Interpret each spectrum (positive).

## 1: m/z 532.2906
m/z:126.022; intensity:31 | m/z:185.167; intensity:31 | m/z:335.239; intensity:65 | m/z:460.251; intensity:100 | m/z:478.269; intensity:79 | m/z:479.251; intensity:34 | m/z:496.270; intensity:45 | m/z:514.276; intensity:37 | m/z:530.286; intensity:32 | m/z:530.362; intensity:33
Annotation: Best ion formula, uncertain: C26H46NO8S+. This scan alone may not settle the call. RT 3.4 min.

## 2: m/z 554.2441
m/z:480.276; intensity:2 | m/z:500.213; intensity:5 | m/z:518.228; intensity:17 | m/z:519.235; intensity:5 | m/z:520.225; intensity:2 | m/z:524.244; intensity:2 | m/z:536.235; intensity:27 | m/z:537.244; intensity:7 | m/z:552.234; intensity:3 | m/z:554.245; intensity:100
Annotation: Precursor loses H2O to 536.235, 3 H2O to 500.213. RT 4.0 min.

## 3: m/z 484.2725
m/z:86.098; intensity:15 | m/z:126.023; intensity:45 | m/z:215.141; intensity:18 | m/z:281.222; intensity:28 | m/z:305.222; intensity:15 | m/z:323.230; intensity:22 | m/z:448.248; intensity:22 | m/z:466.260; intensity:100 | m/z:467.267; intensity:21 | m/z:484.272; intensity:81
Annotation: Best ion formula, uncertain: C25H42NO6S+. Another ion of the same compound would help confirm this. RT 3.5 min.

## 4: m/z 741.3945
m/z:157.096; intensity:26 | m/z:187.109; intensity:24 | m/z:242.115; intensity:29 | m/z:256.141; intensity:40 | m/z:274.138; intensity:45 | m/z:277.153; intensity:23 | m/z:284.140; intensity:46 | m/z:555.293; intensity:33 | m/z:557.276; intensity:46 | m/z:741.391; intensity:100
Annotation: Best ion formula, uncertain: C36H53N8O9+. This scan alone may not settle the call. RT 3.4 min.
Fragment ions: 187.109: C8H15N2O3+; 242.115: C11H12N7+; 256.141: C10H18N5O3+; 274.138: C9H18N6O4+•; 277.153: C11H17N8O+; 284.140: C16H18N3O2+; 555.293: C28H39N6O6+; 741.391: precursor

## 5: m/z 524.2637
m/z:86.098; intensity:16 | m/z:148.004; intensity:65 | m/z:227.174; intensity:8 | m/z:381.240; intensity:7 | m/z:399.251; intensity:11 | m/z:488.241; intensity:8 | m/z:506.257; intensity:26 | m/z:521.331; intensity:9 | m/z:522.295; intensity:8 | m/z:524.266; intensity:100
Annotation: Ion C25H43NNaO7S+, likely [M+Na]+ of C25H43NO7S; structure open. Class: Steroids and steroid derivatives. RT 3.5 min.
Fragment ions: 148.004: C2H7NNaO3S+; 399.251: C23H36NaO4+; 506.257: C25H41NNaO6S+ (H2O lost); 524.266: precursor

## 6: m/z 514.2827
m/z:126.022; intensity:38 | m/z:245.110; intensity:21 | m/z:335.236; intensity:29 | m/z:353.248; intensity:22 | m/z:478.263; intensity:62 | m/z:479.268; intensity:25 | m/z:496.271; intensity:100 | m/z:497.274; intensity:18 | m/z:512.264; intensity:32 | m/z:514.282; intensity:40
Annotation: The ion is C26H44NO7S+. Another ion of the same compound would help confirm this. RT 3.8 min.

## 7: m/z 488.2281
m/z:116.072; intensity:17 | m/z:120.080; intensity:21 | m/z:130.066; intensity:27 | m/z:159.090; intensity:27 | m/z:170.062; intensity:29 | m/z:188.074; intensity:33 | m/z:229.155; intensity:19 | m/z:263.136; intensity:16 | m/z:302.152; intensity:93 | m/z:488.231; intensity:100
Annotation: Best ion formula, uncertain: C27H30N5O4+. RT 3.9 min.

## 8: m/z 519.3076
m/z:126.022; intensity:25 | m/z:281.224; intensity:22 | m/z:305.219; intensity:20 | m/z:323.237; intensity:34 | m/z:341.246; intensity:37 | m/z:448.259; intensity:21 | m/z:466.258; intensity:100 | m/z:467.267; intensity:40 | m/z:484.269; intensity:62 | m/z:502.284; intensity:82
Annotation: Best ion formula, uncertain: C25H47N2O7S+. RT 3.5 min.

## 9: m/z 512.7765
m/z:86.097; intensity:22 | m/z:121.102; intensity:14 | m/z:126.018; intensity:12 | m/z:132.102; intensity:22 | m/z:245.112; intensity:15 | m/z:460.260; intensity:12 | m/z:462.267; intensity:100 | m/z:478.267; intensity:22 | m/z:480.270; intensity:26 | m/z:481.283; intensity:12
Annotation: By mass alone: 132.102 C6H14NO2+, 86.097 C5H12N+. RT 3.7 min.

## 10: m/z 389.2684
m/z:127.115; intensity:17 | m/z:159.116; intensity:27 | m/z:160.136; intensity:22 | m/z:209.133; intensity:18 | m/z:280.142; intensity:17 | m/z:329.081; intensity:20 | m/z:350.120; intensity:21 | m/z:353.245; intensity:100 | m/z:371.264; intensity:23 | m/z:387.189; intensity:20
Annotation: Best ion formula, uncertain: C24H37O4+. Much of the strong signal is not assigned to this ion. RT 3.8 min.

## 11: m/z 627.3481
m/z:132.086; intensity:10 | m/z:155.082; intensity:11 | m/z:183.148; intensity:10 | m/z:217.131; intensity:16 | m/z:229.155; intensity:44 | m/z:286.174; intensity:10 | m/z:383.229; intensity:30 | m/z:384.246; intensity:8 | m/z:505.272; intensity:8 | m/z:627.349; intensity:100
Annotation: Best ion formula, uncertain: C32H47N6O7+. RT 3.4 min.
Fragment ions: 155.082: C7H11N2O2+; 229.155: C11H21N2O3+; 286.174: C11H22N6O3+•; 383.229: C18H31N4O5+; 505.272: C30H37N2O5+; 627.349: precursor
Ranked candidates for C32H46N6O7 [M+H]+: 0.38 Isoleucine, L-prolyl-phenylalanyl-prolylglycyl-prolyl-, CCC(C)C(NC(=O)C1CCCN1C(=O)CNC(=O)C1CCCN1C(=O)C(Cc1ccccc1)NC(=O)C1CCCN1)C(=O)O; 0.62 something else

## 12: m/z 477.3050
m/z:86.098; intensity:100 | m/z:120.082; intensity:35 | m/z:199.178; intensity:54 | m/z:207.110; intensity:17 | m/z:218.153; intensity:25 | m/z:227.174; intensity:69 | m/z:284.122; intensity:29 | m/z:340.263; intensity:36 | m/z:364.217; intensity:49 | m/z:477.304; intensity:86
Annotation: Unknown. RT 3.4 min.

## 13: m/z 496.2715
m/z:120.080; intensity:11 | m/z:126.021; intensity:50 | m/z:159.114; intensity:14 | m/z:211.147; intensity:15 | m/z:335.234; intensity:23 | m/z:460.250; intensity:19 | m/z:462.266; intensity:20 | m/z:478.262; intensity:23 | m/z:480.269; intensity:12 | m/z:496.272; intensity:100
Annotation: The ion is C26H42NO6S+. RT 3.8 min.

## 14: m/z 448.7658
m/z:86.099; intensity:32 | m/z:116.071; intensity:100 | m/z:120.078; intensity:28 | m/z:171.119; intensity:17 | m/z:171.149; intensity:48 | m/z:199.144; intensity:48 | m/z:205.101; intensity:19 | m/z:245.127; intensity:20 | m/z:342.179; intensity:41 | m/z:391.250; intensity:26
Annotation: By mass alone: 116.071 C5H10NO2+. RT 3.9 min.

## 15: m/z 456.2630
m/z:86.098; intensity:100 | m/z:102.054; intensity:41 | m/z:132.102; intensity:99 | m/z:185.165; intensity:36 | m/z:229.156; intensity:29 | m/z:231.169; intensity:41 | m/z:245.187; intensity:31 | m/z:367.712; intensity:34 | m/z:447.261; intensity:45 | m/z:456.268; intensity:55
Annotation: By mass alone: 132.102 C6H14NO2+. RT 3.6 min.

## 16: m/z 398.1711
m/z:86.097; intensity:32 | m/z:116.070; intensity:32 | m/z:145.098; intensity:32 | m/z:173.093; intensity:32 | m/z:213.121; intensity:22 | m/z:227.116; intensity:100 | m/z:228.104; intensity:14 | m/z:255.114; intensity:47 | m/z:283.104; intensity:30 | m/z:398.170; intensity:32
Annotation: Ion C21H24N3O5+, likely [M+H]+ of C21H23N3O5; structure open. This scan alone may not settle the call. RT 3.6 min.
Fragment ions: 86.097: C5H12N+; 116.070: C5H10NO2+; 145.098: C6H13N2O2+; 173.093: C7H13N2O3+; 227.116: C11H17NO4+•; 255.114: C15H15N2O2+; 398.170: precursor
Ranked candidates for C21H23N3O5 [M+H]+: 0.15 O=C(Cc1c[nH]c2ccccc12)C(=O)N1CCCC1C(=O)N1CCCC1C(=O)O (in silico); 0.85 something else

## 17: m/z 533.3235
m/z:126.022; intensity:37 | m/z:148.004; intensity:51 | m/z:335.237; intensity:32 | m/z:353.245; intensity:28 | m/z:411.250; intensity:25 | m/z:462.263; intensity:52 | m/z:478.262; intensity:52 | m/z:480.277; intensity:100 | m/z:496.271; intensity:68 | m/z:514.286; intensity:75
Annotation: Tentatively Taurocholic acid, CC(CCC(=O)NCCS(=O)(=O)O)C1CCC2C3C(O)CC4CC(O)CCC4(C)C3CC(O)C12C or a related isomer (C26H45NO7S, [M+NH4]+). RT 4.2 min.

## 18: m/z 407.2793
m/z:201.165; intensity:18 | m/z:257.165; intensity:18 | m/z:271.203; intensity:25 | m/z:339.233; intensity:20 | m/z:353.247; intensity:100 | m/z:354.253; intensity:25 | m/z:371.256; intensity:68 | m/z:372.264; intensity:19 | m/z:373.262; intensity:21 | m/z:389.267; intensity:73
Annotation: Ion C24H39O5+, likely [M+H]+ of C24H38O5; structure open. RT 3.8 min.

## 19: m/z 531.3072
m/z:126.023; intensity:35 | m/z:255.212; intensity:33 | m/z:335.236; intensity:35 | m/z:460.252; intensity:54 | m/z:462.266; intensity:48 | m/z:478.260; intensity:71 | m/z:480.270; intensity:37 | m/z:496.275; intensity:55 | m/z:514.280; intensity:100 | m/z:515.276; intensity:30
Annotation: Best ion formula, uncertain: C26H47N2O7S+. This scan alone may not settle the call. RT 4.3 min.

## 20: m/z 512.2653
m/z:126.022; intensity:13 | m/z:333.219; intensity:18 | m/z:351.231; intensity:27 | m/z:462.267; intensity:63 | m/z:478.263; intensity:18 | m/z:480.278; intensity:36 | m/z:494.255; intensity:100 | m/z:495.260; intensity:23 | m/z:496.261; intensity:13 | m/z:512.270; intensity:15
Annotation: Best ion formula, uncertain: C26H42NO7S+. RT 3.9 min.

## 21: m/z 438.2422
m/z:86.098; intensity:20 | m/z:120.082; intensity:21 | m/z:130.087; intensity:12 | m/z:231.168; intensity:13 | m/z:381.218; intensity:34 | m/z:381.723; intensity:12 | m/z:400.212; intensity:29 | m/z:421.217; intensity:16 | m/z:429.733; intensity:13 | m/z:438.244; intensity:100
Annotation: Precursor loses NH3 to 421.217. By mass alone: 130.087 C6H12NO2+. RT 3.4 min.

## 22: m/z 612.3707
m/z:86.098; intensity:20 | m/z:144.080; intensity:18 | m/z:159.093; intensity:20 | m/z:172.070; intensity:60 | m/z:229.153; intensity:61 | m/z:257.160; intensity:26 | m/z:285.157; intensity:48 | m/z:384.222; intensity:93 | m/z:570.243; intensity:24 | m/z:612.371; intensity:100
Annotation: Ion C28H50N7O8+, likely [M+H]+ of C28H49N7O8; structure open. This scan alone may not settle the call. RT 3.5 min.
Fragment ions: 144.080: C10H10N+; 159.093: C10H11N2+; 257.160: C11H21N4O3+; 612.371: precursor

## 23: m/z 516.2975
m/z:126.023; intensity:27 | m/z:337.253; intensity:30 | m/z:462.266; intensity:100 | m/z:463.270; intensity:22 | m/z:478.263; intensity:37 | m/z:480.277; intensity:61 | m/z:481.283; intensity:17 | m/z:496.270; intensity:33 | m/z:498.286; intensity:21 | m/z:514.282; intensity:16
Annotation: [M+H]+ of C26H45NO7S; probably taurohyocholic acid, CC(CCC(=O)NCCS(=O)(=O)O)C1CCC2C3C(O)C(O)C4CC(O)CCC4(C)C3CCC12C or a near isomer. Class: Steroids and steroid derivatives. RT 3.9 min.
Fragment ions: 126.023: C2H8NO3S+; 337.253: C24H33O+; 480.277: C26H42NO5S+ (2 H2O lost)
Ranked candidates for C26H45NO7S [M+H]+: 0.25 taurohyocholic acid, CC(CCC(=O)NCCS(=O)(=O)O)C1CCC2C3C(O)C(O)C4CC(O)CCC4(C)C3CCC12C; 0.05 CC(CCC(=O)NCCS(=O)(=O)O)C1CCC2C3CC(O)C4CC(O)CCC4(C)C3CC(O)C12C; 0.03 CC(CCC(=O)NCCS(=O)(=O)O)C1CCC2C3(O)CCC4CC(O)CCC4(C)C3CC(O)C12C; 0.67 something else

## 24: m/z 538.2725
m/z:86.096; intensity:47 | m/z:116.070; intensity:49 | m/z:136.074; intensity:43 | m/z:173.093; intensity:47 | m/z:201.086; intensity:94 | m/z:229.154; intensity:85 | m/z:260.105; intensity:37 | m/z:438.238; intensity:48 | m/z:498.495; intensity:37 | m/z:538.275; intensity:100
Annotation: By mass alone: 116.070 C5H10NO2+, 86.096 C5H12N+. RT 3.4 min.

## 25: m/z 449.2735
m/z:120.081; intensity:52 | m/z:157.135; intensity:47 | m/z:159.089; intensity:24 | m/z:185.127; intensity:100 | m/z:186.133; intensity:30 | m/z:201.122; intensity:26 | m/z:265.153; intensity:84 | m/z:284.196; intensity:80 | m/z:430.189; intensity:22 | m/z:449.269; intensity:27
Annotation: Best ion formula, uncertain: C23H37N4O5+. This scan alone may not settle the call. RT 3.5 min.

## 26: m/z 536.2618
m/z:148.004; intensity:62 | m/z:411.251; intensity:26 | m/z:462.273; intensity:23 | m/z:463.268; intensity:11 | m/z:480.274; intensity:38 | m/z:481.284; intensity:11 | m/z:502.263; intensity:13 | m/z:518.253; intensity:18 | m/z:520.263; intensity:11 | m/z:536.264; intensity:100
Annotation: Ion C26H43NNaO7S+, likely [M+Na]+ of C26H43NO7S; structure open. Class: Steroids and steroid derivatives. This scan alone may not settle the call. RT 4.2 min.
Fragment ions: 411.251: C24H36NaO4+; 480.274: C24H43NNaO5S+ (C2O2 lost); 536.264: precursor

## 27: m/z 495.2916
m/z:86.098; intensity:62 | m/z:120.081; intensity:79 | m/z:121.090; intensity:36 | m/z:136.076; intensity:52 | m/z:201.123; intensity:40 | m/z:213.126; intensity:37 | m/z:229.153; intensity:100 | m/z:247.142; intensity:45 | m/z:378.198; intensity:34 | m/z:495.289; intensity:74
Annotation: By mass alone: 136.076 C8H10NO+, 120.081 C8H10N+. RT 3.5 min.

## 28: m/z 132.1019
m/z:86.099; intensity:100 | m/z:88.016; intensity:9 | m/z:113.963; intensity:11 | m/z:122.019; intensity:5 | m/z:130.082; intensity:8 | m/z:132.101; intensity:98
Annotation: The ion is C6H14NO2+. This scan alone may not settle the call. RT 3.9 min.

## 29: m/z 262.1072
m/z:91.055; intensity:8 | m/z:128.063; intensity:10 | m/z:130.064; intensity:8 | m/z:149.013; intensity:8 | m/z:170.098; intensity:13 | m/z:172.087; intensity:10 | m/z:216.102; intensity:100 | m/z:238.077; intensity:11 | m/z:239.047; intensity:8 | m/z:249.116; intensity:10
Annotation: Best ion formula, uncertain: C14H16NO4+. RT 3.6 min.
Fragment ions: 216.102: C13H14NO2+ (CH2O2 lost)

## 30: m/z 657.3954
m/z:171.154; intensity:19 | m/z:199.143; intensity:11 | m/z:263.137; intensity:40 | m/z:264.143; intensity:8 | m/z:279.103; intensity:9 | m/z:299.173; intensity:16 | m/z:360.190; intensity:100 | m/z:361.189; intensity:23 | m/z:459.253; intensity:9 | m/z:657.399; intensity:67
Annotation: Best ion formula, uncertain: C34H53N6O7+. RT 3.7 min.
Fragment ions: 299.173: C13H23N4O4+; 361.189: C18H25N4O4+; 657.399: precursor
Ranked candidates for C34H52N6O7 [M+H]+: 0.31 CC(C)C(N)C(=O)NC(C(=O)NC(C(=O)N1CCCC1C(=O)N1CCCC1C(=O)NC(Cc1ccccc1)C(=O)O)C(C)C)C(C)C; 0.69 something else

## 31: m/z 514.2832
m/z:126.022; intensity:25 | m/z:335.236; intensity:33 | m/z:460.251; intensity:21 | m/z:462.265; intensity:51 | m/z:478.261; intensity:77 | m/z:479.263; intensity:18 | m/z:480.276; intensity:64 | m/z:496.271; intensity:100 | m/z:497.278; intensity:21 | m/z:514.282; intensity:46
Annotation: Best ion formula, uncertain: C26H44NO7S+. RT 4.2 min.

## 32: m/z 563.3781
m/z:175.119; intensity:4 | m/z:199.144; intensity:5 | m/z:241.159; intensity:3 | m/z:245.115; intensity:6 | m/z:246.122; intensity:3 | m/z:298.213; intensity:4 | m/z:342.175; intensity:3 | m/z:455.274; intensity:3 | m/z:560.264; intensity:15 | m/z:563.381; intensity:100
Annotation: Best ion formula, uncertain: C30H51N4O6+. This scan alone may not settle the call. RT 4.2 min.

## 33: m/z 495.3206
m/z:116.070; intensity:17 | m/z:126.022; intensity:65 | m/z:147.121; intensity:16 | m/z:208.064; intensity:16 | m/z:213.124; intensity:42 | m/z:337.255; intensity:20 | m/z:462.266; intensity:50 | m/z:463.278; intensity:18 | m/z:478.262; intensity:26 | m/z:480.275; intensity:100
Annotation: No annotation. RT 4.1 min.

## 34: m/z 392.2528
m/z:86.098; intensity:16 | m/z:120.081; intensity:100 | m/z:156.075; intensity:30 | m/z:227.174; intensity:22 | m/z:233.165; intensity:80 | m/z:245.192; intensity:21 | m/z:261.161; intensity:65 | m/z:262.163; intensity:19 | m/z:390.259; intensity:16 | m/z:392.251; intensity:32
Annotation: Tentatively Phe-Leu-Leu, CC(C)CC(NC(=O)C(CC(C)C)NC(=O)C(N)Cc1ccccc1)C(=O)O or a related isomer (C21H33N3O4, [M+H]+). Class: Polypeptides. This scan alone may not settle the call. RT 3.7 min.
Fragment ions: 120.081: C8H10N+; 233.165: C14H21N2O+; 261.161: C15H21N2O2+; 392.251: precursor
Ranked candidates for C21H33N3O4 [M+H]+: 0.06 Phe-Leu-Leu, CC(C)CC(NC(=O)C(CC(C)C)NC(=O)C(N)Cc1ccccc1)C(=O)O; 0.04 Phe-Ile-Leu, CCC(C)C(NC(=O)C(N)Cc1ccccc1)C(=O)NC(CC(C)C)C(=O)O; 0.90 something else

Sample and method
Species: Mus musculus
MS platform: maXis
Preparation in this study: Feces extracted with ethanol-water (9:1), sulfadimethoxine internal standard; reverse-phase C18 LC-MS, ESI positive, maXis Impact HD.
Material: feces
Health: SI, NASH, obese
Strain: C57Bl/6
Treatment: high-fat diet
Extract: ethanol-water (9:1)
Antibiotics: none
Method: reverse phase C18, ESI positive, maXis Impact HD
Time: 11 months
Study: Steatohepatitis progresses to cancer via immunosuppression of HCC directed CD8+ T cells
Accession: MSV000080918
